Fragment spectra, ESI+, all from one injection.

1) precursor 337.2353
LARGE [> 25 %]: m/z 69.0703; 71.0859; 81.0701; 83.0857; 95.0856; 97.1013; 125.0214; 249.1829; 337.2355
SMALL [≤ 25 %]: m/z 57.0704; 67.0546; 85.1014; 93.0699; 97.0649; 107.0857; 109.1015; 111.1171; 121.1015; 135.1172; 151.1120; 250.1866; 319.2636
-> Ion C18H34NaO4+, likely [M+Na]+ of C18H34O4; structure open. Retention time: 5.3 min.
Assigned peaks: 57.0704 C4H9+; 67.0546 C5H7+; 69.0703 C5H9+; 71.0859 C5H11+; 81.0701 C6H9+; 83.0857 C6H11+; 85.1014 C6H13+; 93.0699 C7H9+; 95.0856 C7H11+; 97.0649 C6H9O+; 97.1013 C7H13+; 107.0857 C8H11+; 109.1015 C8H13+; 111.1171 C8H15+; 121.1015 C9H13+; 125.0214 C4H6NaO3+; 135.1172 C10H15+; 151.1120 C10H15O+; 249.1829 C14H26NaO2+ (loss of C4H8O2); 337.2355 precursor

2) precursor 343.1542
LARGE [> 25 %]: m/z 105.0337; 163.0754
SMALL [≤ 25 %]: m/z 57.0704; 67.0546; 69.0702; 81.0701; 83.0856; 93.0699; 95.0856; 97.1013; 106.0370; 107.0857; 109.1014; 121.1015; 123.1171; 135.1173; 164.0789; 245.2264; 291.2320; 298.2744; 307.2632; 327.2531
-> Tentatively Di(propylene glycol) dibenzoate, CC(COCC(C)OC(=O)c1ccccc1)OC(=O)c1ccccc1 (C20H22O5, [M+H]+). Likely class: Benzene and substituted derivatives. Retention time: 5.3 min.
Possible structures for C20H22O5 [M+H]+ (probability): 0.55 Di(propylene glycol) dibenzoate, CC(COCC(C)OC(=O)c1ccccc1)OC(=O)c1ccccc1; 0.14 1-(1-benzoyloxypropoxy)propyl benzoate, CCC(OC(=O)c1ccccc1)OC(CC)OC(=O)c1ccccc1; 0.13 2-(2-benzoyloxypropoxy)propyl benzoate, CC(COC(=O)c1ccccc1)OCC(C)OC(=O)c1ccccc1; 0.07 3-(3-benzoyloxypropoxy)propyl benzoate, O=C(OCCCOCCCOC(=O)c1ccccc1)c1ccccc1; 0.04 2-(1-benzoyloxypropan-2-yloxy)propyl benzoate, CC(COC(=O)c1ccccc1)OC(C)COC(=O)c1ccccc1; 0.07 something else
Assigned peaks: 57.0704 C4H9+; 67.0546 C5H7+; 69.0702 C5H9+; 81.0701 C6H9+; 83.0856 C6H11+; 93.0699 C7H9+; 95.0856 C7H11+; 97.1013 C7H13+; 105.0337 C7H5O+; 107.0857 C8H11+; 109.1014 C8H13+; 121.1015 C9H13+; 123.1171 C9H15+; 135.1173 C10H15+; 163.0754 C10H11O2+

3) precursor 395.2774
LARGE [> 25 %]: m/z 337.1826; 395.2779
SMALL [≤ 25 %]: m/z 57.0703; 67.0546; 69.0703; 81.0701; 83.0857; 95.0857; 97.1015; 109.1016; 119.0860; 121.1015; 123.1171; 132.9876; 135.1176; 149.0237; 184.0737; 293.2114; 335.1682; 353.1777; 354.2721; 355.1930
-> Ion formula probably C21H40NaO5+. Another ion of the same compound would help confirm this. Retention time: 5.4 min.
Assigned peaks: 57.0703 C4H9+; 67.0546 C5H7+; 69.0703 C5H9+; 81.0701 C6H9+; 83.0857 C6H11+; 95.0857 C7H11+; 97.1015 C7H13+; 109.1016 C8H13+; 119.0860 C9H11+; 121.1015 C9H13+; 123.1171 C9H15+; 135.1176 C10H15+; 293.2114 C18H29O3+; 395.2779 precursor

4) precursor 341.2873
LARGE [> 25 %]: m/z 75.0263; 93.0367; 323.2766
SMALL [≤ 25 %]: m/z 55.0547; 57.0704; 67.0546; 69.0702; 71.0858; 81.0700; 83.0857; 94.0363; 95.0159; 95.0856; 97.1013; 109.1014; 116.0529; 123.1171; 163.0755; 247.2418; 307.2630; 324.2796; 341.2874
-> Mass differences fit H2O to 323.2766. Candidate ion formulas, none certain: C21H41OS+ (81% of fragment height). If C21H41OS+: main product ions: 323.2766 C21H39S+, 109.1014 C8H13+, 95.0856 C7H11+, 93.0367 C3H9OS+, 83.0857 C6H11+, 81.0700 C6H9+, 75.0263 C3H7S+, 67.0546 C5H7+. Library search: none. Retention time: 5.4 min.

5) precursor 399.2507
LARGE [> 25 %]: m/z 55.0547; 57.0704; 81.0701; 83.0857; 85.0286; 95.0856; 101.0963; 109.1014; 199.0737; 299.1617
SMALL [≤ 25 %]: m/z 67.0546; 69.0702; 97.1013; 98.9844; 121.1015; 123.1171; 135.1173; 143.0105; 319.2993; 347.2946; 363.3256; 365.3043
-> Tentatively Tri(butoxyethyl)phosphate, CCCCOCCOP(=O)(OCCOCCCC)OCCOCCCC (C18H39O7P, [M+H]+). Retention time: 5.5 min.
Possible structures for C18H39O7P [M+H]+ (probability): 0.67 Tri(butoxyethyl)phosphate, CCCCOCCOP(=O)(OCCOCCCC)OCCOCCCC; 0.03 tris[2-(2-methylpropoxy)ethyl] phosphate, CC(C)COCCOP(=O)(OCCOCC(C)C)OCCOCC(C)C; 0.03 tris(2-butan-2-yloxyethyl) phosphate, CCC(C)OCCOP(=O)(OCCOC(C)CC)OCCOC(C)CC; 0.27 something else
Assigned peaks: 55.0547 C4H7+; 57.0704 C4H9+; 67.0546 C5H7+; 69.0702 C5H9+; 81.0701 C6H9+; 83.0857 C6H11+; 85.0286 C4H5O2+; 95.0856 C7H11+; 97.1013 C7H13+; 98.9844 H4O4P+; 101.0963 C6H13O+; 109.1014 C8H13+; 121.1015 C9H13+; 123.1171 C9H15+; 135.1173 C10H15+; 143.0105 C2H8O5P+; 199.0737 C6H16O5P+; 299.1617 C12H28O6P+

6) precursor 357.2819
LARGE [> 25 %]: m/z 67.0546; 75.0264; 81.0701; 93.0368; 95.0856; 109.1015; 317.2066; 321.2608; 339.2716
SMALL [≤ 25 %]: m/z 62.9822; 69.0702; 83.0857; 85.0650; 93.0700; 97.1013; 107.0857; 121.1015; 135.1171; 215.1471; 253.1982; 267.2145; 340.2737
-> Mass differences fit H2O to 339.2716, 2 H2O to 321.2608. Fragments with one fitting formula: 135.1171 C10H15+, 121.1015 C9H13+, 109.1015 C8H13+, 107.0857 C8H11+, 97.1013 C7H13+, 95.0856 C7H11+, 93.0700 C7H9+, 85.0650 C5H9O+, 83.0857 C6H11+, 81.0701 C6H9+, 69.0702 C5H9+, 67.0546 C5H7+. Formula: undetermined. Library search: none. Retention time: 5.5 min.

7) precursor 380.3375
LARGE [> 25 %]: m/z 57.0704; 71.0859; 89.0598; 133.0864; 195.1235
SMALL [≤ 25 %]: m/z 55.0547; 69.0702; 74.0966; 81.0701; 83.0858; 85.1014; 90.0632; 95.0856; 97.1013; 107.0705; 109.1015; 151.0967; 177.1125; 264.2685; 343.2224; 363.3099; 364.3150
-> [M+NH4]+ of C20H42O5; probably 3,6,9,12-Tetraoxatetracosan-1-ol, CCCCCCCCCCCCOCCOCCOCCOCCO or a near isomer. Retention time: 5.5 min.
Possible structures for C20H42O5 [M+NH4]+ (probability): 0.78 3,6,9,12-Tetraoxatetracosan-1-ol, CCCCCCCCCCCCOCCOCCOCCOCCO; 0.05 2-[2-[2-[2-(5-methylundecoxy)ethoxy]ethoxy]ethoxy]ethanol, CCCCCCC(C)CCCCOCCOCCOCCOCCO; 0.17 something else
Assigned peaks: 57.0704 C4H9+; 69.0702 C5H9+; 71.0859 C5H11+; 81.0701 C6H9+; 83.0858 C6H11+; 85.1014 C6H13+; 95.0856 C7H11+; 97.1013 C7H13+; 107.0705 C4H11O3+; 109.1015 C8H13+; 151.0967 C6H15O4+; 195.1235 C8H19O5+; 363.3099 C20H43O5+ (loss of NH3)

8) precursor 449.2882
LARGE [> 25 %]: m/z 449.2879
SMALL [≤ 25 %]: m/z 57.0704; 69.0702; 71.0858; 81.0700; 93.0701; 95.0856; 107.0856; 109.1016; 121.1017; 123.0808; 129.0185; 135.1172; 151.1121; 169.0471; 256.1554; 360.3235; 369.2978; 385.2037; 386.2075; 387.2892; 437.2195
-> Ion formula probably C24H42NaO6+. Another ion of the same compound would help confirm this. Retention time: 5.5 min.
Assigned peaks: 57.0704 C4H9+; 69.0702 C5H9+; 71.0858 C5H11+; 81.0700 C6H9+; 93.0701 C7H9+; 95.0856 C7H11+; 107.0856 C8H11+; 109.1016 C8H13+; 121.1017 C9H13+; 123.0808 C8H11O+; 129.0185 C5H5O4+; 135.1172 C10H15+; 151.1121 C10H15O+; 169.0471 C6H10NaO4+; 387.2892 C23H40NaO3+ (loss of CH2O3); 449.2879 precursor

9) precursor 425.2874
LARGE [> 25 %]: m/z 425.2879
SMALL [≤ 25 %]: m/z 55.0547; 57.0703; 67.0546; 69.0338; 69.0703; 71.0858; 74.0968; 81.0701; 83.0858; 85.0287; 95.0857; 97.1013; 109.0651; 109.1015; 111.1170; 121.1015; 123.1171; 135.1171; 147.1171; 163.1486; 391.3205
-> Ion C22H42NaO6+, likely [M+Na]+ of C22H42O6; structure open. A better scan would help confirm this. Retention time: 5.6 min.
Assigned peaks: 55.0547 C4H7+; 57.0703 C4H9+; 67.0546 C5H7+; 69.0338 C4H5O+; 69.0703 C5H9+; 71.0858 C5H11+; 81.0701 C6H9+; 83.0858 C6H11+; 85.0287 C4H5O2+; 95.0857 C7H11+; 97.1013 C7H13+; 109.0651 C7H9O+; 109.1015 C8H13+; 111.1170 C8H15+; 121.1015 C9H13+; 123.1171 C9H15+; 135.1171 C10H15+; 147.1171 C11H15+; 163.1486 C12H19+; 425.2879 precursor

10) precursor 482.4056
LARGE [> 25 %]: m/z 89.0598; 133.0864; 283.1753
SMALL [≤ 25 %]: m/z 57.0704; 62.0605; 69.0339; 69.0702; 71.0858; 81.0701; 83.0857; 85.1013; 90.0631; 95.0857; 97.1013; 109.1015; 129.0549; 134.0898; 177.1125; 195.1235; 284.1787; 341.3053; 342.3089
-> Ion C25H56NO7+, likely [M+NH4]+ of C25H52O7; structure open. Retention time: 5.6 min.
Possible structures for C25H52O7 [M+NH4]+ (probability): 0.13 CCCCCCCCCCCCCOCCOCCOCCOCCOCCOCCO; 0.07 CCCCCCCCCCCC(C)OCCOCCOCCOCCOCCOCCO (in silico); 0.80 something else
Assigned peaks: 57.0704 C4H9+; 71.0858 C5H11+; 85.1013 C6H13+; 95.0857 C7H11+; 195.1235 C8H19O5+; 283.1753 C12H27O7+

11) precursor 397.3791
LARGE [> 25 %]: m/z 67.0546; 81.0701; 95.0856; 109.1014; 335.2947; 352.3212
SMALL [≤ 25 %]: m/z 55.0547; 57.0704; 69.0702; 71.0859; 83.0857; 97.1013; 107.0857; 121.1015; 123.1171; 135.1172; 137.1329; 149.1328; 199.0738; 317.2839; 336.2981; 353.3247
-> Composition C24H49N2O2+; not identified further. Another ion of the same compound would help confirm this. Retention time: 5.6 min.
Assigned peaks: 55.0547 C4H7+; 57.0704 C4H9+; 67.0546 C5H7+; 69.0702 C5H9+; 71.0859 C5H11+; 81.0701 C6H9+; 83.0857 C6H11+; 95.0856 C7H11+; 97.1013 C7H13+; 107.0857 C8H11+; 109.1014 C8H13+; 121.1015 C9H13+; 123.1171 C9H15+; 135.1172 C10H15+; 137.1329 C10H17+; 149.1328 C11H17+; 352.3212 C22H42NO2+ (loss of C2H7N)

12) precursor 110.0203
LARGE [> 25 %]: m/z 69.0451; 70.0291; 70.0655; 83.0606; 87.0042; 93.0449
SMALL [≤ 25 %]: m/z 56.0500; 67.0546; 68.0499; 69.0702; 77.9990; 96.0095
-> Fragments with one fitting formula: 70.0291 C3H4NO+. Formula: undetermined. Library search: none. Retention time: 5.6 min.

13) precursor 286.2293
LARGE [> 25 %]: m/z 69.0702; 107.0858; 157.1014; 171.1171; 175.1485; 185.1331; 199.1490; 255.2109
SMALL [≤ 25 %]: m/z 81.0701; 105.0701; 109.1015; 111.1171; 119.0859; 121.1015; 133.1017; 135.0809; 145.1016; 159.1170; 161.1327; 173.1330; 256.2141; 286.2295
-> Fragments with one fitting formula: 173.1330 C13H17+, 171.1171 C13H15+, 161.1327 C12H17+, 159.1170 C12H15+, 157.1014 C12H13+, 145.1016 C11H13+, 133.1017 C10H13+, 121.1015 C9H13+, 119.0859 C9H11+, 111.1171 C8H15+, 109.1015 C8H13+, 107.0858 C8H11+, 105.0701 C8H9+, 81.0701 C6H9+, 69.0702 C5H9+. Formula: undetermined. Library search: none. Retention time: 5.7 min.

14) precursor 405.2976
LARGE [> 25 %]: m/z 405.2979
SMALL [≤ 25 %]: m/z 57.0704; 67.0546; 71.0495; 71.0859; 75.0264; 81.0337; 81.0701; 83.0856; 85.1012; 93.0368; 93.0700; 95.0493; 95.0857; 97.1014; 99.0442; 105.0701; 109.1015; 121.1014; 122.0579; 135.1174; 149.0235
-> Fragments with one fitting formula: 135.1174 C10H15+, 121.1014 C9H13+, 109.1015 C8H13+, 105.0701 C8H9+, 99.0442 C5H7O2+, 97.1014 C7H13+, 95.0857 C7H11+, 95.0493 C6H7O+, 93.0700 C7H9+, 85.1012 C6H13+, 83.0856 C6H11+, 81.0701 C6H9+, 81.0337 C5H5O+, 71.0859 C5H11+, 71.0495 C4H7O+, 67.0546 C5H7+, 57.0704 C4H9+. Candidate ion formulas, none certain: C23H42NaO4+ (89% of fragment height). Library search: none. Retention time: 5.7 min.

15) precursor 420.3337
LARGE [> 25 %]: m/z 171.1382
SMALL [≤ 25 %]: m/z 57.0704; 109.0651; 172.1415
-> Likely Triethylene glycol bis(2-ethylhexanoate), CCCCC(CC)C(=O)OCCOCCOCCOC(=O)C(CC)CCCC (C22H42O6, [M+NH4]+). Retention time: 5.7 min.
Possible structures for C22H42O6 [M+NH4]+ (probability): 0.86 Triethylene glycol bis(2-ethylhexanoate), CCCCC(CC)C(=O)OCCOCCOCCOC(=O)C(CC)CCCC; 0.14 something else
Assigned peaks: 57.0704 C4H9+ (piece *CCCC); 171.1382 C10H19O2+ (piece *CCOC(=O)C(CC)CCCC)

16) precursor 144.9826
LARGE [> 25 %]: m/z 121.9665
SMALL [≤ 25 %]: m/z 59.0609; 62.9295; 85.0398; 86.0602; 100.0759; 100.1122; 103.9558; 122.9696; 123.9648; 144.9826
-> Reads as inorganic or metal-containing ion. Retention time: 5.7 min.

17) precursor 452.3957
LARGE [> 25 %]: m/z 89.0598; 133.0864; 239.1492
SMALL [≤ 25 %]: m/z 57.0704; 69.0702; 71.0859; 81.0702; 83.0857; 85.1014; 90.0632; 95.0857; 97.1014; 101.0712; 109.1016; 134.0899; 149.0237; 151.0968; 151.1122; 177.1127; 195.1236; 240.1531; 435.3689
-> [M+NH4]+ of C24H50O6; a weak lead is CCCCCCCCCCCCCCOCCOCCOCCOCCOCCO or something close to it. Retention time: 5.7 min.
Possible structures for C24H50O6 [M+NH4]+ (probability): 0.54 CCCCCCCCCCCCCCOCCOCCOCCOCCOCCO; 0.46 something else
Assigned peaks: 57.0704 C4H9+; 69.0702 C5H9+; 71.0859 C5H11+; 83.0857 C6H11+; 85.1014 C6H13+; 95.0857 C7H11+; 239.1492 C10H23O6+; 435.3689 C24H51O6+ (loss of NH3)

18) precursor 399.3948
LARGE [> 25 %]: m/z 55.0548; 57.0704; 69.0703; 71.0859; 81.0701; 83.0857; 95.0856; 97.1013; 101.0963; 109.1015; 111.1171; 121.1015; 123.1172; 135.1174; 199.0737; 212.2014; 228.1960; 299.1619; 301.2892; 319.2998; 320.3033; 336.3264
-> Fragments with one fitting formula: 135.1174 C10H15+, 123.1172 C9H15+, 121.1015 C9H13+, 111.1171 C8H15+, 109.1015 C8H13+, 101.0963 C6H13O+, 97.1013 C7H13+, 95.0856 C7H11+, 83.0857 C6H11+, 81.0701 C6H9+, 71.0859 C5H11+, 69.0703 C5H9+, 57.0704 C4H9+, 55.0548 C4H7+. Candidate ion formulas, none certain: C24H51N2O2+ (81% of fragment height). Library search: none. Retention time: 5.7 min.

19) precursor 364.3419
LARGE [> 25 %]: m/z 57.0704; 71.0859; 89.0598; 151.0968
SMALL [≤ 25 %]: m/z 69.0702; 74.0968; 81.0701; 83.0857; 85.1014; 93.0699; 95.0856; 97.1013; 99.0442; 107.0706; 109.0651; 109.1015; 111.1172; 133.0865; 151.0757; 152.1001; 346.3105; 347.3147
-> [M+NH4]+ of C20H42O4; a weak lead is 2-[2-(2-tetradecoxyethoxy)ethoxy]ethanol, CCCCCCCCCCCCCCOCCOCCOCCO or something close to it. Likely class: Organooxygen compounds. Retention time: 5.7 min.
Possible structures for C20H42O4 [M+NH4]+ (probability): 0.61 2-[2-(2-tetradecoxyethoxy)ethoxy]ethanol, CCCCCCCCCCCCCCOCCOCCOCCO; 0.39 something else
Assigned peaks: 57.0704 C4H9+; 69.0702 C5H9+; 71.0859 C5H11+; 81.0701 C6H9+; 83.0857 C6H11+; 85.1014 C6H13+; 95.0856 C7H11+; 97.1013 C7H13+; 99.0442 C5H7O2+; 109.0651 C7H9O+; 109.1015 C8H13+; 111.1172 C8H15+; 151.0968 C6H15O4+

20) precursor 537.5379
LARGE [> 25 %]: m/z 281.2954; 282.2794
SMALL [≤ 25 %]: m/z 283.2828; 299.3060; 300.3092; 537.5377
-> [M+H]+ of C34H68N2O2; a weak lead is N-[2-(hexadecanoylamino)ethyl]hexadecanamide, CCCCCCCCCCCCCCCC(=O)NCCNC(=O)CCCCCCCCCCCCCCC or something close to it. Likely class: Fatty Acyls. Retention time: 5.7 min.
Possible structures for C34H68N2O2 [M+H]+ (probability): 0.68 N-[2-(hexadecanoylamino)ethyl]hexadecanamide, CCCCCCCCCCCCCCCC(=O)NCCNC(=O)CCCCCCCCCCCCCCC; 0.32 something else
Assigned peaks: 281.2954 C18H37N2+; 282.2794 C18H36NO+; 299.3060 C18H39N2O+; 537.5377 precursor

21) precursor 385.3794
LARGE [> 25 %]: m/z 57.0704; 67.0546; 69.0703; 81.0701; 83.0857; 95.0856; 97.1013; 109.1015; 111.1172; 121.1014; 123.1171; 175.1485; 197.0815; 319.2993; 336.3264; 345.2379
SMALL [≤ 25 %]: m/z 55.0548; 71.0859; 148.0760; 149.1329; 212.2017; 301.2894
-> Fragments with one fitting formula: 149.1329 C11H17+, 123.1171 C9H15+, 121.1014 C9H13+, 111.1172 C8H15+, 109.1015 C8H13+, 97.1013 C7H13+, 95.0856 C7H11+, 83.0857 C6H11+, 81.0701 C6H9+, 71.0859 C5H11+, 69.0703 C5H9+, 67.0546 C5H7+, 57.0704 C4H9+, 55.0548 C4H7+. Formula: undetermined. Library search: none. Retention time: 5.7 min.

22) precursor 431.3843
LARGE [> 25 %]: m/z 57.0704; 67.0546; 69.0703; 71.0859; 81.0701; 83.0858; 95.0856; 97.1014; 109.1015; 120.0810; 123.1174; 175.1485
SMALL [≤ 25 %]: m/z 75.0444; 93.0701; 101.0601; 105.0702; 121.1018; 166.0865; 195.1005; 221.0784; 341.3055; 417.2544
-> Candidate ion formulas, none certain: C24H51N2O4+ (93% of fragment height). If C24H51N2O4+: fragment formulas: 341.3055 C21H41O3+, 175.1485 C13H19+, 166.0865 C9H12NO2+, 123.1174 C9H15+, 121.1018 C9H13+, 120.0810 C8H10N+, 109.1015 C8H13+, 105.0702 C8H9+, 101.0601 C5H9O2+, 97.1014 C7H13+, 95.0856 C7H11+, 93.0701 C7H9+, 83.0858 C6H11+, 81.0701 C6H9+, 75.0444 C3H7O2+, 71.0859 C5H11+, 69.0703 C5H9+, 67.0546 C5H7+, 57.0704 C4H9+. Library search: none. Retention time: 5.8 min.

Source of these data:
Sample origin: Mus musculus
Mass spectrometer: Q Exactive
Sample metadata: time: 10 weeks; material: blood plasma
Study: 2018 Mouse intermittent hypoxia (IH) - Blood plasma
